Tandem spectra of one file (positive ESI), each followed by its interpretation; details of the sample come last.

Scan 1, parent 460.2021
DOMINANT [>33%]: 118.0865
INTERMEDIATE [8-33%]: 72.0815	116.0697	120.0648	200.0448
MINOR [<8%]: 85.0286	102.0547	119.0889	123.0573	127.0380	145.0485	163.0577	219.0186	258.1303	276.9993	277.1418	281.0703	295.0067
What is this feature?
By mass alone: 120.0648 C4H10NO3+, 118.0865 C5H12NO2+, 116.0697 C5H10NO2+, 102.0547 C4H8NO2+, 72.0815 C4H10N+. Candidate ion formulas, none certain: C21H34NO8S+ (85% of fragment height). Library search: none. Retention 0.4 min.

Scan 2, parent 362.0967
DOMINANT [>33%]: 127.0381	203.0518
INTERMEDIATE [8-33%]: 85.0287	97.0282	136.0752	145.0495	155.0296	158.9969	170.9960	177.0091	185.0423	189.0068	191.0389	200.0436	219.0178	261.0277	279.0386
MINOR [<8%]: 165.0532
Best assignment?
Mass differences fit C6H10O5 to 200.0436. By mass alone: 85.0287 C4H5O2+. No formula scored well. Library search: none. Retention 0.4 min.

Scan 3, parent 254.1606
DOMINANT [>33%]: 195.1129 [C10H15N2O2+]
INTERMEDIATE [8-33%]: 125.0696	167.1178 [C9H15N2O+]	196.1149	254.1617 [precursor]
MINOR [<8%]: 70.0668	98.0592 [C5H8NO+]	122.0952	153.0551	168.1197	194.1278 [C10H16N3O+]	195.0729
What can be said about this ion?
[M+H]+ of C11H19N5O2; a weak lead is Verpacamide A, NC(N)=NCCCC1NC(=O)C2CCCN2C1=O or something close to it. Likely class: Carboxylic acids and derivatives. Confidence 0.58. Retention 0.4 min.
Structure candidates for C11H19N5O2 [M+H]+, most likely first: Verpacamide A, NC(N)=NCCCC1NC(=O)C2CCCN2C1=O, p=0.58; something else, p=0.42

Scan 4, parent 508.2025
DOMINANT [>33%]: 120.0807 [C8H10N+]	166.0858 [C9H12NO2+]
INTERMEDIATE [8-33%]: 167.0892
MINOR [<8%]: 121.0846	131.0490	149.0603 [C9H9O2+]
Annotation?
Best ion formula, uncertain: C21H34NO13+. This ion alone may not settle the call. Confidence 0.72. Retention 0.5 min.

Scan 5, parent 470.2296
DOMINANT [>33%]: 163.0397 [C9H7O3+]	220.0978 [C12H14NO3+]	291.1696 [C16H23N2O3+]	308.1980 [C16H26N3O3+]
INTERMEDIATE [8-33%]: 129.1392 [C7H17N2+]	145.0258 [C4H5N2O4+]	146.1673	147.0745	221.0992	237.1255 [C12H17N2O3+]	244.1275 [C10H18N3O4+]	292.1725	309.2008
MINOR [<8%]: 135.0455 [C8H7O2+]	155.1195	164.0410	209.1353	245.1301
Which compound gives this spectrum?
[M+H]+ of C25H31N3O6; a weak lead is NCCCN(CCCCNC(=O)C=Cc1ccc(O)c(O)c1)C(=O)C=Cc1ccc(O)c(O)c1 or something close to it. Confidence 0.52. Retention 3.4 min.
Structure candidates for C25H31N3O6 [M+H]+, most likely first: Di-caffeoyl-spermidine, O=C(C=Cc1ccc(O)c(O)c1)NCCCCNCCCNC(=O)C=Cc1ccc(O)c(O)c1, p=0.30; NCCCCN(CCCNC(=O)C=Cc1ccc(O)c(O)c1)C(=O)C=Cc1ccc(O)c(O)c1, p=0.11; NCCCN(CCCCNC(=O)C=Cc1ccc(O)c(O)c1)C(=O)C=Cc1ccc(O)c(O)c1, p=0.06; something else, p=0.53

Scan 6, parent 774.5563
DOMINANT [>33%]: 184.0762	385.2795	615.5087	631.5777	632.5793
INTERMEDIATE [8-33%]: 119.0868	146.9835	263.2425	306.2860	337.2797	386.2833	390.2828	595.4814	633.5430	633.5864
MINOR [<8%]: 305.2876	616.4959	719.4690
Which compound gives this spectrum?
By mass alone: 119.0868 C9H11+. No formula scored well. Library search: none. Retention 9.1 min.

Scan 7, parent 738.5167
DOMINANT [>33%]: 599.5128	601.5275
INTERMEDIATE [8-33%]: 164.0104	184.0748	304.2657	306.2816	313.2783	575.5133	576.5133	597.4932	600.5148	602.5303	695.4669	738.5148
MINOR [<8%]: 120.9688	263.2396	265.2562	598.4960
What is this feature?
Candidate ion formulas, none certain: C41H72NO10+ (87% of fragment height). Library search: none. Retention 9.4 min.

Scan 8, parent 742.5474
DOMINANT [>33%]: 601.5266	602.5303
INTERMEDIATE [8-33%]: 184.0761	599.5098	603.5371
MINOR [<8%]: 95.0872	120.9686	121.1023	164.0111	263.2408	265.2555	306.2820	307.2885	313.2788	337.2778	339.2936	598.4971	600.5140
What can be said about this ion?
Mass differences fit C2H8NO4P to 601.5266. Candidate ion formulas, none certain: C41H76NO10+ (82% of fragment height). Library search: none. Retention 9.4 min.

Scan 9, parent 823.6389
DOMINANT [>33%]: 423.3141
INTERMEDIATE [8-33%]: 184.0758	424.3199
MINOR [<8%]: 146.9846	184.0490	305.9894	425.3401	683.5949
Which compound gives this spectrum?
Best ion formula, uncertain: C48H89NO7P+. What was isolated is the M+1 isotope of that ion. Confidence 0.62. Retention 9.6 min.

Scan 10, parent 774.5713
DOMINANT [>33%]: 184.0758 [C12H10NO+]
INTERMEDIATE [8-33%]: 615.5079	631.5737	756.5605 [C42H79NO8P+]	772.5366
MINOR [<8%]: 120.9677	146.9834	164.0117 [C4H7NO4P+]	185.0799	337.2757	387.2930	595.4730	616.5134	631.5187	632.5767	729.4948	730.4997 [C39H73NO9P+]	757.5700
Which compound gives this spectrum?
Best ion formula, uncertain: C42H81NO9P+. A better scan would help confirm this. Confidence 0.58. Retention 9.7 min.

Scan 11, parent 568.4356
DOMINANT [>33%]: 119.0861 [C9H11+]	121.1026 [C9H13+]	131.0868 [C10H11+]	133.1019 [C10H13+]	145.1019 [C11H13+]	147.1181 [C11H15+]	157.1035	159.1187	171.1185 [C13H15+]	173.1343	175.1520	183.1179 [C14H15+]	185.1349	197.1348	209.1353	338.2650	476.3716 [C29H50NO4+]	568.4380 [precursor]
Best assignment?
Best ion formula, uncertain: C36H58NO4+. This ion alone may not settle the call. Confidence 0.59. Retention 9.7 min.

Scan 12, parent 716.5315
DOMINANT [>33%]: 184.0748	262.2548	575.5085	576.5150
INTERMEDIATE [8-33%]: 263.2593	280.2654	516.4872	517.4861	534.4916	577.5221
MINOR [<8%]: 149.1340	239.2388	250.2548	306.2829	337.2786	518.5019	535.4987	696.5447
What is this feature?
By mass alone: 149.1340 C11H17+. Candidate ion formulas, none certain: C39H74NO10+ (91% of fragment height). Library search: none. Retention 10.0 min.

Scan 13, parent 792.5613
DOMINANT [>33%]: 184.0748	651.5408 [C43H71O4+]	652.5443
INTERMEDIATE [8-33%]: 653.5487
MINOR [<8%]: 185.0793	267.2711	310.3116	341.3065	354.2822 [C24H36NO+]	385.2757 [C25H37O3+]	654.5499	792.5713
Which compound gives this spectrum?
Best ion formula, uncertain: C45H79NO8P+. A better scan would help confirm this. Confidence 0.81. Retention 10.0 min.

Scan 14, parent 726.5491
DOMINANT [>33%]: 337.2776
INTERMEDIATE [8-33%]: 184.0752 [C12H10NO+]	338.2824	361.2774	390.2811 [C27H36NO+]	585.5305
MINOR [<8%]: 245.2291	263.2407	279.2730	292.3055	305.2834 [C21H37O+]	306.2815 [C20H36NO+]	362.2810	364.2632	391.2856	478.3373	586.5339 [C35H73NO3P+]	589.5252
Identity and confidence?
Best ion formula, uncertain: C41H77NO7P+. Likely class: Glycerophospholipids. A better scan would help confirm this. Confidence 0.85. Retention 10.1 min.

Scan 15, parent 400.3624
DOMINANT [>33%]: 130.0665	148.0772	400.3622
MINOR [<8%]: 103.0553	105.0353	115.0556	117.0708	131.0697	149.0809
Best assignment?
By mass alone: 130.0665 C9H8N+, 103.0553 C8H7+. Often a marker: 130.0665 (indole methylene); isomers are possible. Candidate ion formulas, none certain: C24H50NOS+ (75% of fragment height). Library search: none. Retention 10.2 min.

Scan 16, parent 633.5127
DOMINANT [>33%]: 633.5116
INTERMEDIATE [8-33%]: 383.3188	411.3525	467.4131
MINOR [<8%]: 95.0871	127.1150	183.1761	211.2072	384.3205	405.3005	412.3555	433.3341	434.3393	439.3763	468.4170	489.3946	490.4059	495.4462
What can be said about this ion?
No formula scored well. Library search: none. Retention 10.2 min.

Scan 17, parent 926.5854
DOMINANT [>33%]: 623.5096 [C34H71O9+]	624.5128
INTERMEDIATE [8-33%]: 625.5182
MINOR [<8%]: 152.0720	184.0747	188.0939	206.1038	220.0395	239.2405	268.0605	286.0691	304.0835	305.9823	842.5443	843.5483	890.5649	908.5750	926.5856 [precursor]
Annotation?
[M+H]+ of C49H84NO13P; a weak lead is CCC=CCC=CCC=CCC=CCC=CCC=CCCC(=O)OC(COC(=O)CCCCCCCCCCCCCCC)COP(=O)(O)OCCNCC1(O)OCC(O)C(O)C1O or something close to it. Likely class: Glycerophospholipids. Confidence 0.57. Retention 10.4 min.
Structure candidates for C49H84NO13P [M+H]+, most likely first: CCC=CCC=CCC=CCC=CCC=CCC=CCCC(=O)OC(COC(=O)CCCCCCCCCCCCCCC)COP(=O)(O)OCCNCC1(O)OCC(O)C(O)C1O, p=0.57; something else, p=0.43

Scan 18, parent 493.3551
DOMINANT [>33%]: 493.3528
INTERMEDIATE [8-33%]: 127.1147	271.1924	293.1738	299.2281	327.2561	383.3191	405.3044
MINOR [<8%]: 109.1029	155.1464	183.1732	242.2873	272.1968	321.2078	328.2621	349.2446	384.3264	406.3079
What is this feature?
No formula scored well. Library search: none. Retention 10.4 min.

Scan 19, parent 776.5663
DOMINANT [>33%]: 146.9832 [C4H4O4P+]	184.0754 [C12H10NO+]	575.5104	597.4921	721.4862
INTERMEDIATE [8-33%]: 86.0978 [C5H12N+]	164.9938 [C4H6O5P+]	385.2779	386.2822	576.5118	598.4959	722.4908
MINOR [<8%]: 239.2407	307.3025	392.2948	465.2430 [C25H38O6P+]	723.4858	774.5778
Best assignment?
Best ion formula, uncertain: C45H79NO7P+. Retention 10.6 min.

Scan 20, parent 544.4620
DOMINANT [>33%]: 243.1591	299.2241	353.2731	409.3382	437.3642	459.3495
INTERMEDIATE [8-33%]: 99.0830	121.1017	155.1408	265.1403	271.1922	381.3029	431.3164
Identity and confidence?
Best ion formula, uncertain: C31H62NO6+. A better scan would help confirm this. Much of the strong signal is not assigned to this ion. Retention 10.9 min.

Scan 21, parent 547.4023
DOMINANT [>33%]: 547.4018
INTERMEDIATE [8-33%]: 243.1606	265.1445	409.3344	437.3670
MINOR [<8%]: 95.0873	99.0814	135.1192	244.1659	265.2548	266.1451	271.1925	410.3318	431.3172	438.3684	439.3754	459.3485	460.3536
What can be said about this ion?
By mass alone: 99.0814 C6H11O+. No formula scored well. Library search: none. Retention 10.9 min.

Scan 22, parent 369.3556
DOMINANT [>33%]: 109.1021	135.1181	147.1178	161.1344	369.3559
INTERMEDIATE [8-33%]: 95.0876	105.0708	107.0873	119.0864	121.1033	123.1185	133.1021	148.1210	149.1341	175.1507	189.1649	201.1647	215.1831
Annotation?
By mass alone: 147.1178 C11H15+, 135.1181 C10H15+, 133.1021 C10H13+, 119.0864 C9H11+, 109.1021 C8H13+, 105.0708 C8H9+. No formula scored well. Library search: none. Retention 11.1 min.

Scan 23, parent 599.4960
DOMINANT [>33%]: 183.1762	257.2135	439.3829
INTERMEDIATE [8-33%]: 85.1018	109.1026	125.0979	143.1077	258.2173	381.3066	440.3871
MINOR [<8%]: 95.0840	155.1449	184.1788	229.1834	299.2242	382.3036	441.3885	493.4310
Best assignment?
By mass alone: 143.1077 C8H15O2+, 109.1026 C8H13+, 85.1018 C6H13+. No formula scored well. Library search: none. Retention 11.1 min.

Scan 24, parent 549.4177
DOMINANT [>33%]: 549.4171 [precursor]
INTERMEDIATE [8-33%]: 127.1128 [C8H15O+]	327.2561 [C19H35O4+]	383.3189 [C23H43O4+]	405.3011 [C23H42NaO4+]
MINOR [<8%]: 109.1022 [C8H13+]	155.1447	183.1766	328.2601	349.2394	350.2412	355.2881	356.2920	377.2672 [C21H38NaO4+]	384.3222	385.3230	406.3034	411.3478
Identity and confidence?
C31H58NaO6+; most likely C31H58O6 as [M+Na]+. No structure assigned. A better scan would help confirm this. Confidence 0.87. Retention 11.2 min.

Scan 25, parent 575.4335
DOMINANT [>33%]: 575.4328 [precursor]
INTERMEDIATE [8-33%]: 271.1933	465.3980 [C29H53O4+]
MINOR [<8%]: 109.1009 [C8H13+]	127.1121 [C8H15O+]	265.2554	272.1906	293.1748	294.1777	409.3360	410.3395	431.3166 [C25H44NaO4+]	432.3220	437.3690	459.3507	466.4029	487.3801	488.3836
Annotation?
The ion is C33H60NaO6+. Likely class: Glycerolipids. Confidence 0.99. Retention 11.3 min.

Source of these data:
Source given for the study: food metagenome
Mass spectrometer: maXis
Material: food and beverage
Extract: ethanol
Method: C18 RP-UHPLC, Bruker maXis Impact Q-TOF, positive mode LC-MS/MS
Data set: Global Foodomics dataset 3500
